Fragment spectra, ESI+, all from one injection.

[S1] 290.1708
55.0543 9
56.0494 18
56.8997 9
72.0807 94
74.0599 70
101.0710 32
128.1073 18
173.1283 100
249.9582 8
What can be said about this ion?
[M+H]+ of C12H23N3O5; a weak lead is Thr-Val-Ala, CC(NC(=O)C(NC(=O)C(N)C(C)O)C(C)C)C(=O)O or something close to it. Eluted at 483 s. Collision energy 50.
Ranked candidates for C12H23N3O5 [M+H]+: Thr-Val-Ala, CC(NC(=O)C(NC(=O)C(N)C(C)O)C(C)C)C(=O)O, p=0.61; other, p=0.39

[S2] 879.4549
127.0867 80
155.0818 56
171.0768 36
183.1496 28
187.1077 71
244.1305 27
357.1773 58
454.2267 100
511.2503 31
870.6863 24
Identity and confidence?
Ion formula probably C39H63N10O13+. Eluted at 483 s. Collision energy 50.

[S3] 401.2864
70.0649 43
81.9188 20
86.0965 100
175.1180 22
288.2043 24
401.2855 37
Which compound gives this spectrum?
Likely leucylleucylarginine, CC(C)CC(N)C(=O)NC(CC(C)C)C(=O)NC(CCCN=C(N)N)C(=O)O or a close isomer (C18H36N6O4, [M+H]+). Eluted at 483 s. Collision energy 50.
Ranked candidates for C18H36N6O4 [M+H]+: Ile-Arg-Ile, CCC(C)C(N)C(=O)NC(CCCN=C(N)N)C(=O)NC(C(=O)O)C(C)CC, p=0.07; leucylleucylarginine, CC(C)CC(N)C(=O)NC(CC(C)C)C(=O)NC(CCCN=C(N)N)C(=O)O, p=0.04; CNC(C(=O)NC(CC(C)C)C(=O)NC(CCCN=C(N)N)C(=O)O)C(C)C (in silico), p=0.04; isoleucylleucylarginine, CCC(C)C(N)C(=O)NC(CC(C)C)C(=O)NC(CCCN=C(N)N)C(=O)O, p=0.03; other, p=0.82

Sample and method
Mass spectrometer: Thermo Orbitrap Exploris 240
Run type: pooled QC
Sample: material: Bacterial cells
Study: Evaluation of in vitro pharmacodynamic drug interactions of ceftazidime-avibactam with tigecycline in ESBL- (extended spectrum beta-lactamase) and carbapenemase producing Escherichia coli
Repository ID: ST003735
